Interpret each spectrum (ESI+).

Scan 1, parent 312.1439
s (over 30%) | 312.145 [C15H22NO6+ (precursor)]
m (10 to 30%) | 98.060 [C5H8NO+], 266.139 [C14H20NO4+ (CH2O2 lost)], 270.133 [C13H20NO5+ (C2H2O lost)], 295.128
w (up to 10%) | 109.065 [C7H9O+], 121.065 [C8H9O+], 140.070 [C7H10NO2+], 166.087 [C9H12NO2+], 167.071 [C9H11O3+], 192.103 [C11H14NO2+], 205.123 [C13H17O2+], 208.097 [C11H14NO3+], 210.113 [C11H16NO3+], 224.127 [C12H18NO3+ (C3H4O3 lost)], 238.107 [C12H16NO4+ (C3H6O2 lost)], 238.144 [C13H20NO3+ (C2H2O3 lost)], 248.129 [C14H18NO3+ (CH2O2 + H2O lost)], 252.123 [C13H18NO4+ (C2H4O2 lost)], 294.096, 294.134 [C15H20NO5+ (H2O lost)], 294.170
ID: [M+H]+ of C15H21NO6; best candidate, uncertain: Domoic acid, CC(=CC=CC(C)C(=O)O)C1CNC(C(=O)O)C1CC(=O)O. Confidence 0.61. Observed at 173 s.
Candidates for C15H21NO6 [M+H]+, with the chance of each: 0.61 Domoic acid, CC(=CC=CC(C)C(=O)O)C1CNC(C(=O)O)C1CC(=O)O | 0.03 CC(O)C(C(=O)O)N(C(=O)CCCCC=C=O)C(=O)C1CC1 (in silico) | 0.03 COc1cc(CCNC(CCCC(=O)O)C(=O)O)ccc1O (in silico) | 0.33 not listed

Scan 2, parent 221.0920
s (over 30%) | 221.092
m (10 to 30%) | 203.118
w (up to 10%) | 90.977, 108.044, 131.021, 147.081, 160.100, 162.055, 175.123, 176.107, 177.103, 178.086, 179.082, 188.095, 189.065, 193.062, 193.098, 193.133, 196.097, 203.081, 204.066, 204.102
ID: Tentative composition C11H13N2O3+. This ion alone may not settle the call. Observed at 176 s.

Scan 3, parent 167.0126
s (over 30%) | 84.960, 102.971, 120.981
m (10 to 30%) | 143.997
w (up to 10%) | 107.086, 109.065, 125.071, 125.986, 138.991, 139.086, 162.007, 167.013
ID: Reads as inorganic or metal-containing ion. Confidence 0.80. Observed at 180 s.

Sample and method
Source given for the study: environmental samples
Acquired on: Q Exactive
Sample metadata: setting: surface seawater, pier; method: acidic mobile phase; material: seawater dissolved organic matter
Title: 2D-DOM I
Keywords: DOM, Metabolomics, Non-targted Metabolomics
